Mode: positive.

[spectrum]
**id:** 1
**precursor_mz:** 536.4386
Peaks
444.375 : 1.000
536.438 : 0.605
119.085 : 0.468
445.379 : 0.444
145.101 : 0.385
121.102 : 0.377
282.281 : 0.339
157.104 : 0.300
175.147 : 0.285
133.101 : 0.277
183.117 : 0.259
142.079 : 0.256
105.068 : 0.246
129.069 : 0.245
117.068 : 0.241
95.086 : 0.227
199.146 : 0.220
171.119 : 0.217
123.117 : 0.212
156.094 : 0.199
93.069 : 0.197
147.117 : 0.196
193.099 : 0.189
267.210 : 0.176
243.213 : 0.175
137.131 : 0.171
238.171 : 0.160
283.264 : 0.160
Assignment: Small ions: 147.117 C11H15+, 145.101 C11H13+, 133.101 C10H13+, 129.069 C10H9+, 123.117 C9H15+, 121.102 C9H13+, 119.085 C9H11+, 95.086 C7H11+, 93.069 C7H9+. tR 8.6 min.

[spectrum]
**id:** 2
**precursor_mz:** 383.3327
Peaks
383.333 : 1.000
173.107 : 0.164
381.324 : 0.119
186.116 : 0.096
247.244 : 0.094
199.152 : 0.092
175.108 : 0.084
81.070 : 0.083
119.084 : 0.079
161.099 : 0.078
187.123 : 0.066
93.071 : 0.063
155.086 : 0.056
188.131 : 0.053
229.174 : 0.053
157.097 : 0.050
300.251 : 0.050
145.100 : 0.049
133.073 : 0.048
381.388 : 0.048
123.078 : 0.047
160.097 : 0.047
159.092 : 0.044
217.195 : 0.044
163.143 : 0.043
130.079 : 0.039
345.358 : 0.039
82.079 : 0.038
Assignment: Tentative composition C27H43O+. A better scan would help confirm this. tR 8.6 min.

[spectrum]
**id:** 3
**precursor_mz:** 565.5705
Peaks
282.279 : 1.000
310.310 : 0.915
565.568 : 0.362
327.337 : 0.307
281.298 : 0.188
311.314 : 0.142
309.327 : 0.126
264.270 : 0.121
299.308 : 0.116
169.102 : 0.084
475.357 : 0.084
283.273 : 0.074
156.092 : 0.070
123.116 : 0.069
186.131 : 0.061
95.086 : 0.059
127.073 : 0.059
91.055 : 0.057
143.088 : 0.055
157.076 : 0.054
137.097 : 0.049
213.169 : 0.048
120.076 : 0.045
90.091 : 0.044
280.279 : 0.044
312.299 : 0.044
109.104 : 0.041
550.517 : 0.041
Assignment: Tentatively N-[2-(hexadecanoylamino)ethyl]octadecanamide, CCCCCCCCCCCCCCCCCC(=O)NCCNC(=O)CCCCCCCCCCCCCCC or a related isomer (C36H72N2O2, [M+H]+). tR 8.6 min.
Fragment ions: 565.568: precursor; 327.337: C20H43N2O+; 310.310: C20H40NO+; 309.327: C20H41N2+; 283.273: C17H35N2O+; 282.279: C18H36NO+; 264.270: C18H34N+; 137.097: C9H13O+; 95.086: C7H11+; 91.055: C7H7+; 90.091: C4H12NO+
Possible structures for C36H72N2O2 [M+H]+ (probability): N-[2-(hexadecanoylamino)ethyl]octadecanamide, CCCCCCCCCCCCCCCCCC(=O)NCCNC(=O)CCCCCCCCCCCCCCC: 0.69; other: 0.31

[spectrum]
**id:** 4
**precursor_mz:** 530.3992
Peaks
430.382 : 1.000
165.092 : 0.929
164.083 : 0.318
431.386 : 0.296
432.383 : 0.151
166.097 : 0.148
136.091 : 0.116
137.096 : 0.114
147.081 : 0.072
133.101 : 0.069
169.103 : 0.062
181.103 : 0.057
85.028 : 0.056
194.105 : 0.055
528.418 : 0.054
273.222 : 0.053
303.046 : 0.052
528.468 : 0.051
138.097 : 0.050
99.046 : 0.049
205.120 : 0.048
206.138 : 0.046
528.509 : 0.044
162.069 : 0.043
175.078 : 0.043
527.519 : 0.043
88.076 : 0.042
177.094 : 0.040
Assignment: Small ions: 133.101 C10H13+, 85.028 C4H5O2+. tR 8.6 min.

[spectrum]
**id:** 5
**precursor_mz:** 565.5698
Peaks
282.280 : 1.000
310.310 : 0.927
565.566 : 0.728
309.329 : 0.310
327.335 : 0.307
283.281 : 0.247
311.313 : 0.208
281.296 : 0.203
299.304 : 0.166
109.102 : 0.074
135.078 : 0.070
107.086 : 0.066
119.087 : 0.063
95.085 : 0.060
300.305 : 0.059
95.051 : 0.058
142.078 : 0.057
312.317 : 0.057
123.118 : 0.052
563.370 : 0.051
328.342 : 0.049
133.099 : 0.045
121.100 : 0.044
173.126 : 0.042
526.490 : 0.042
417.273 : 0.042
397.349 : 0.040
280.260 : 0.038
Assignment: Tentatively N-[2-(hexadecanoylamino)ethyl]octadecanamide, CCCCCCCCCCCCCCCCCC(=O)NCCNC(=O)CCCCCCCCCCCCCCC or a related isomer (C36H72N2O2, [M+H]+). A better scan would help confirm this. tR 8.6 min.
Fragment ions: 565.566: precursor; 310.310: C20H40NO+; 282.280: C18H36NO+; 281.296: C18H37N2+; 119.087: C9H11+; 109.102: C8H13+; 107.086: C8H11+
Possible structures for C36H72N2O2 [M+H]+ (probability): N-[2-(hexadecanoylamino)ethyl]octadecanamide, CCCCCCCCCCCCCCCCCC(=O)NCCNC(=O)CCCCCCCCCCCCCCC: 0.69; other: 0.31

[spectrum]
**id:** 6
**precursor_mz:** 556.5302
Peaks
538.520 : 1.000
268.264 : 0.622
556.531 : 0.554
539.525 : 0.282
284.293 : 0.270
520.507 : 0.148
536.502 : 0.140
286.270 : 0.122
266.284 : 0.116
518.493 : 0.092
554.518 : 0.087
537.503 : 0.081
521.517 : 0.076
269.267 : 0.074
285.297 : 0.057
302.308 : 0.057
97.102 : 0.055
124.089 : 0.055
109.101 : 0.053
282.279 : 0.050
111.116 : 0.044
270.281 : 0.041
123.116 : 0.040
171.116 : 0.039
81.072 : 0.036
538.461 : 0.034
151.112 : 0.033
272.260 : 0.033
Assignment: C34H70NO4+; most likely C34H69NO4 as [M+H]+. No structure assigned. Likely class: Sphingolipids. tR 8.7 min.
Fragment ions: 556.531: precursor; 538.520: C34H68NO3+ (H2O lost); 520.507: C34H66NO2+ (2 H2O lost); 302.308: C18H40NO2+; 284.293: C18H38NO+; 282.279: C18H36NO+; 270.281: C17H36NO+; 268.264: C17H34NO+; 266.284: C18H36N+; 111.116: C8H15+; 109.101: C8H13+; 97.102: C7H13+

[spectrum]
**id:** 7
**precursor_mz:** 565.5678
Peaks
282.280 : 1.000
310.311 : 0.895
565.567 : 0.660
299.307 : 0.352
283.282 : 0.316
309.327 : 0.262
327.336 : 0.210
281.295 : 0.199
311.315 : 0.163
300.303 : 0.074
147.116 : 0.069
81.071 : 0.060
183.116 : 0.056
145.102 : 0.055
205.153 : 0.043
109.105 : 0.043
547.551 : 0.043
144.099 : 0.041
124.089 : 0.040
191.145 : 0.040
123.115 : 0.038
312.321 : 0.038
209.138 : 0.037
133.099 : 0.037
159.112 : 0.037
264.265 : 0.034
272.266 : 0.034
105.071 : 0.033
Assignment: [M+H]+ of C36H72N2O2; probably N-[2-(hexadecanoylamino)ethyl]octadecanamide, CCCCCCCCCCCCCCCCCC(=O)NCCNC(=O)CCCCCCCCCCCCCCC or a near isomer. tR 8.7 min.
Fragment ions: 565.567: precursor; 327.336: C20H43N2O+; 310.311: C20H40NO+; 309.327: C20H41N2+; 299.307: C18H39N2O+; 282.280: C18H36NO+; 281.295: C18H37N2+; 147.116: C11H15+; 145.102: C11H13+
Possible structures for C36H72N2O2 [M+H]+ (probability): N-[2-(hexadecanoylamino)ethyl]octadecanamide, CCCCCCCCCCCCCCCCCC(=O)NCCNC(=O)CCCCCCCCCCCCCCC: 0.71; other: 0.29

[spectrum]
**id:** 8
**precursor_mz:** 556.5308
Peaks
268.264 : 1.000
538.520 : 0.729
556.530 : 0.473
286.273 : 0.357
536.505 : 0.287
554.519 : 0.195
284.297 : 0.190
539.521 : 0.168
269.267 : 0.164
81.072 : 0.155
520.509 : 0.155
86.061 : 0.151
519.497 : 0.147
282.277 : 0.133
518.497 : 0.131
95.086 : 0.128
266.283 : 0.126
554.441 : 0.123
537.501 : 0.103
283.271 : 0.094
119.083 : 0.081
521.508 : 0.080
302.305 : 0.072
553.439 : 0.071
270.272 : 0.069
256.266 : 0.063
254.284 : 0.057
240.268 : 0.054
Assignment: Likely the lipid Cer 34:0;O3 (C34H69NO4, [M+H]+). A better scan would help confirm this. tR 8.7 min.
Fragment ions: 556.530: precursor; 538.520: C34H68NO3+ (H2O lost); 520.509: C34H66NO2+ (2 H2O lost); 302.305: C18H40NO2+; 286.273: C17H36NO2+; 268.264: C17H34NO+; 266.283: C18H36N+; 254.284: C17H36N+; 240.268: C16H34N+; 95.086: C7H11+

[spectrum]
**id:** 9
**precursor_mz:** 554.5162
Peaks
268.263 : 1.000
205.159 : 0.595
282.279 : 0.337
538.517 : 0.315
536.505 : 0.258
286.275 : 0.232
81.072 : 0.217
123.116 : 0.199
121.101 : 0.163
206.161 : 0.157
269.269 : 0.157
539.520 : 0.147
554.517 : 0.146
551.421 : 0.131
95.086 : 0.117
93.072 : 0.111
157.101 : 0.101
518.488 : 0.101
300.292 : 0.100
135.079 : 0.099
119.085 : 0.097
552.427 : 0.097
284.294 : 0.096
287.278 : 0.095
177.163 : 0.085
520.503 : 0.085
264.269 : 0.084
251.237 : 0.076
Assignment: Likely the lipid Cer 34:1;O3 (C34H67NO4, [M+H]+). tR 8.7 min.
Fragment ions: 554.517: precursor; 536.505: C34H66NO3+ (H2O lost); 286.275: C17H36NO2+; 284.294: C18H38NO+; 282.279: C18H36NO+; 268.263: C17H34NO+; 264.269: C18H34N+; 251.237: C17H31O+; 205.159: C14H21O+; 177.163: C13H21+; 157.101: C12H13+; 123.116: C9H15+; 121.101: C9H13+; 119.085: C9H11+; 95.086: C7H11+

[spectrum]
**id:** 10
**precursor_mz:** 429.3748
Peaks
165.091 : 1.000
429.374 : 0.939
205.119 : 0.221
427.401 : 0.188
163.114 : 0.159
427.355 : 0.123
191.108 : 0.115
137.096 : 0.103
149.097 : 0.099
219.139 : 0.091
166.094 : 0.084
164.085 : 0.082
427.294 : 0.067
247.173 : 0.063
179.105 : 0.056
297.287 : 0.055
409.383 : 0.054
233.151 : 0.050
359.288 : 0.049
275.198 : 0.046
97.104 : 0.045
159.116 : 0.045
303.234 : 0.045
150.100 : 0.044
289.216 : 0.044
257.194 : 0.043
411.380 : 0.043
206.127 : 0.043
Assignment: Tentative composition C29H49O2+. tR 8.7 min.
Fragment ions: 429.374: precursor; 303.234: C20H31O2+ (C9H18 lost); 289.216: C19H29O2+ (C10H20 lost); 219.139: C14H19O2+; 165.091: C10H13O2+; 149.097: C10H13O+; 137.096: C9H13O+

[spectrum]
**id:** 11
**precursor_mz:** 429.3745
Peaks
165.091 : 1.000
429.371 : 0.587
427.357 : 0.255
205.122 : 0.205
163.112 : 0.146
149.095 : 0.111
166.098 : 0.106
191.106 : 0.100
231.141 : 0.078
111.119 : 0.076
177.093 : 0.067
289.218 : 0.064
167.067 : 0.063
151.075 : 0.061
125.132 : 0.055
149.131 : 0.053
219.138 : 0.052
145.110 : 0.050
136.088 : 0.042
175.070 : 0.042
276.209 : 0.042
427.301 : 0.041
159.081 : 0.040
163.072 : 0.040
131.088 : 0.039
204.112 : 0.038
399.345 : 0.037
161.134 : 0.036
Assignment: Tentative composition C29H49O2+. tR 8.7 min.
Fragment ions: 429.371: precursor; 289.218: C19H29O2+ (C10H20 lost); 219.138: C14H19O2+; 205.122: C13H17O2+; 191.106: C12H15O2+; 166.098: C10H14O2+•; 165.091: C10H13O2+; 163.112: C11H15O+; 151.075: C9H11O2+; 125.132: C9H17+

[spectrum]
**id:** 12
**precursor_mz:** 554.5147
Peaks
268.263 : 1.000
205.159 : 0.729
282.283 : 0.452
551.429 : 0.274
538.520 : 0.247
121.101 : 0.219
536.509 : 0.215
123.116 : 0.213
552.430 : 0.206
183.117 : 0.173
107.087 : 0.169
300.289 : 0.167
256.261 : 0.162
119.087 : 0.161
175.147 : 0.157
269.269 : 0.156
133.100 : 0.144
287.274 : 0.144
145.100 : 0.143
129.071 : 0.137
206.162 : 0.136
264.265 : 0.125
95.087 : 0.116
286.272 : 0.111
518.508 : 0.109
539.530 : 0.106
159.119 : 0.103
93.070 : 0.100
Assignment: Tentative composition C34H68NO4+. tR 8.7 min.

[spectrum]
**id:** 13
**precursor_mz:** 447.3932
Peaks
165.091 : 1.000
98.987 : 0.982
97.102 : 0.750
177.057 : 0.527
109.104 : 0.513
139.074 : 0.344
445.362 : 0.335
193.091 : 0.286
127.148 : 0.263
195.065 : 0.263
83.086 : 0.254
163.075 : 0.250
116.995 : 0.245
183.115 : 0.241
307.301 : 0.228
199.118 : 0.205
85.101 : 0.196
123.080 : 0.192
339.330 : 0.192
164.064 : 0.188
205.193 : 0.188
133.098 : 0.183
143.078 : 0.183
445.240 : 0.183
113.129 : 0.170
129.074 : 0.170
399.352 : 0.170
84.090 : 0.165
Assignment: Small ions: 127.148 C9H19+, 97.102 C7H13+, 85.101 C6H13+, 83.086 C6H11+. tR 8.7 min.

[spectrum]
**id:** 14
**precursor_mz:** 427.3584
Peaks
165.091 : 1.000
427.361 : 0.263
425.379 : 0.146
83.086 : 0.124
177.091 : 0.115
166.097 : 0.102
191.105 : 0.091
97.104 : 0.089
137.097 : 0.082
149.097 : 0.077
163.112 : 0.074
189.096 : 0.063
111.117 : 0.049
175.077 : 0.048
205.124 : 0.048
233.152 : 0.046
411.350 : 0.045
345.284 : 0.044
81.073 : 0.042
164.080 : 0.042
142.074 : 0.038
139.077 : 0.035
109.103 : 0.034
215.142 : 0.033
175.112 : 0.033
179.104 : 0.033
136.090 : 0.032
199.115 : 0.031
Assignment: C29H47O2+; most likely C29H46O2 as [M+H]+. No structure assigned. A better scan would help confirm this. tR 8.7 min.
Fragment ions: 427.361: precursor; 205.124: C13H17O2+; 177.091: C11H13O2+; 165.091: C10H13O2+; 163.112: C11H15O+; 149.097: C10H13O+; 137.097: C9H13O+; 111.117: C8H15+; 83.086: C6H11+
Possible structures for C29H46O2 [M+H]+ (probability): CC(C)=CCCC(C)=CCCC(C)CCCC1(C)CCc2c(C)c(O)c(C)c(C)c2O1: 0.25; Cc1c(C)c2c(c(C)c1O)CCC(C)(CCCC(C)CC=CC(C)C=CCC(C)C)O2: 0.12; CC(C)=CCCC(C)CCCC(C)=CCCC1(C)CCc2c(C)c(O)c(C)c(C)c2O1 (in silico): 0.03; other: 0.60

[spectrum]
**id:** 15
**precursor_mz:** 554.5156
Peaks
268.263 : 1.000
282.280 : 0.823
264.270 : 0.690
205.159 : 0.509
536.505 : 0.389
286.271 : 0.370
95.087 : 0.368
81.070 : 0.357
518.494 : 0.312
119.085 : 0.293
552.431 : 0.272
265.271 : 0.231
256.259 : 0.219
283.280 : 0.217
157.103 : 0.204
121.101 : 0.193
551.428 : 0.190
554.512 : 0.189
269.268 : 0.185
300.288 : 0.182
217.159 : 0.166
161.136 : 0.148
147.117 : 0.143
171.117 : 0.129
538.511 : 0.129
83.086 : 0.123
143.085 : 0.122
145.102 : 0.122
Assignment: Tentatively the lipid Cer 34:1;O3 (C34H67NO4, [M+H]+). tR 8.7 min.
Fragment ions: 554.512: precursor; 536.505: C34H66NO3+ (H2O lost); 518.494: C34H64NO2+ (2 H2O lost); 282.280: C18H36NO+; 268.263: C17H34NO+; 264.270: C18H34N+; 217.159: C15H21O+; 205.159: C14H21O+; 171.117: C13H15+; 147.117: C11H15+; 145.102: C11H13+; 143.085: C11H11+; 121.101: C9H13+; 119.085: C9H11+; 83.086: C6H11+; 81.070: C6H9+

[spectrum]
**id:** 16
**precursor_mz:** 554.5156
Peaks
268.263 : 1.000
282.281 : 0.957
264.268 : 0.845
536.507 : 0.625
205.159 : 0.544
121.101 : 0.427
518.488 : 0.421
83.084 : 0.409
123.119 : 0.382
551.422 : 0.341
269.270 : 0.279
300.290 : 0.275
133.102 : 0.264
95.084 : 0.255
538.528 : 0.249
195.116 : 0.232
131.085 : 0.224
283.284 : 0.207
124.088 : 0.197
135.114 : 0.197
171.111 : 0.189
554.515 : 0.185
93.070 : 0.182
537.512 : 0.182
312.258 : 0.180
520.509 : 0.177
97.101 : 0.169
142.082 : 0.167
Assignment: Likely the lipid Cer 34:0;O4 (C34H69NO5, [M+H-H2O]+). tR 8.8 min.
Fragment ions: 554.515: precursor; 536.507: C34H66NO3+ (H2O lost); 300.290: C18H38NO2+; 282.281: C18H36NO+; 268.263: C17H34NO+; 264.268: C18H34N+; 205.159: C14H21O+; 133.102: C10H13+; 131.085: C10H11+; 121.101: C9H13+; 97.101: C7H13+; 93.070: C7H9+

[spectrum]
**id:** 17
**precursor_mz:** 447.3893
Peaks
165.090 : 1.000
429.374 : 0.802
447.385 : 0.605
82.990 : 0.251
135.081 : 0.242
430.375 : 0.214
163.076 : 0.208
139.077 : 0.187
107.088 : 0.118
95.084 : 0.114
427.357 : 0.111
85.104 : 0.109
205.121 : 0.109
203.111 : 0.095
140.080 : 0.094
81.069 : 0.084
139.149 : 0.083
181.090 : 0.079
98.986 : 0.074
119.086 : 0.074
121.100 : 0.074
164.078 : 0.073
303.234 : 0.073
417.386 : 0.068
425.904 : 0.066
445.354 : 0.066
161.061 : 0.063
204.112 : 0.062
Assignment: Small ions: 139.149 C10H19+, 119.086 C9H11+. tR 8.8 min.

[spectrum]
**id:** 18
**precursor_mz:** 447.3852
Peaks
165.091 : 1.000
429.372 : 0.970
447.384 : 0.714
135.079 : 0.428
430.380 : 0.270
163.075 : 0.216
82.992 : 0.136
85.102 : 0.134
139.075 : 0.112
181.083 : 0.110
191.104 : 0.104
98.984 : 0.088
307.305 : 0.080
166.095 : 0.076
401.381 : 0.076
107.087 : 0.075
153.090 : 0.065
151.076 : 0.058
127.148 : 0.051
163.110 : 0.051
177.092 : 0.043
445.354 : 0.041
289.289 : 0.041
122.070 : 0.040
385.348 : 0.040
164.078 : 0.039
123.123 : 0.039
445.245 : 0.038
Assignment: C29H51O3+; most likely C29H50O3 as [M+H]+. No structure assigned. Likely class: Prenol lipids. tR 8.8 min.
Fragment ions: 447.384: precursor; 430.380: C29H50O2+•; 429.372: C29H49O2+ (H2O lost); 385.348: C27H45O+ (C2H6O2 lost); 289.289: C21H37+ (C8H14O3 lost); 177.092: C11H13O2+; 165.091: C10H13O2+; 163.075: C10H11O2+; 153.090: C9H13O2+; 151.076: C9H11O2+; 139.075: C8H11O2+; 127.148: C9H19+; 85.102: C6H13+
Possible structures for C29H50O3 [M+H]+ (probability): Tocopherylquinone, CC1=C(C)C(=O)C(CCC(C)(O)CCCC(C)CCCC(C)CCCC(C)C)=C(C)C1=O: 0.50; CC1=C(C)C(=O)C2(CCC(C)CCCC(C)CCCC(C)CCCC(C)C)OC2(C)C1=O: 0.06; CC1=C(C)C2=C(CCC(C)(CCCC(C)CCCC(C)CCCC(C)C)O2)C(C)(O)C1=O: 0.06; Cc1c(O)c(C)c2c(c1CO)OC(C)(CCCC(C)CCCC(C)CCCC(C)C)CC2: 0.05; CC1=C(C)C(C)(O)C(=O)C2=C1OC(C)(CCCC(C)CCCC(C)CCCC(C)C)CC2: 0.04; other: 0.29

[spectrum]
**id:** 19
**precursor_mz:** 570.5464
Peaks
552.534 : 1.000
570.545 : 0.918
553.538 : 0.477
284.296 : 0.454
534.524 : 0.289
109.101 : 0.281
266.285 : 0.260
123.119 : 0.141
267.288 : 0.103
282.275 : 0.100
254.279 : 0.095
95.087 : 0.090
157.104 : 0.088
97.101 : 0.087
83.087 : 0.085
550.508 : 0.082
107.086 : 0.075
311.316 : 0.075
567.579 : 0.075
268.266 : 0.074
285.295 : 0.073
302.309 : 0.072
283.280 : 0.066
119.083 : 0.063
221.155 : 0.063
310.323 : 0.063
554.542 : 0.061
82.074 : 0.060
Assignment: Tentatively the lipid Cer 35:0;O3 (C35H71NO4, [M+H]+). tR 8.8 min.
Fragment ions: 570.545: precursor; 552.534: C35H70NO3+ (H2O lost); 534.524: C35H68NO2+ (2 H2O lost); 284.296: C18H38NO+; 268.266: C17H34NO+; 266.285: C18H36N+; 221.155: C14H21O2+; 109.101: C8H13+; 107.086: C8H11+; 97.101: C7H13+

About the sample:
Species: Homo sapiens
Acquired on: maXis
Preparation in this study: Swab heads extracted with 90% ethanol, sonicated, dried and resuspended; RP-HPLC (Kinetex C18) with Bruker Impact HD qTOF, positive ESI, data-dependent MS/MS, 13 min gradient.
Extract: 90% ethanol
Method: RP C18 LC-MS/MS positive, maXis qTOF
Material: feces (swab extract)
Dataset: AMG 500 antibiotics 09222016
Accession: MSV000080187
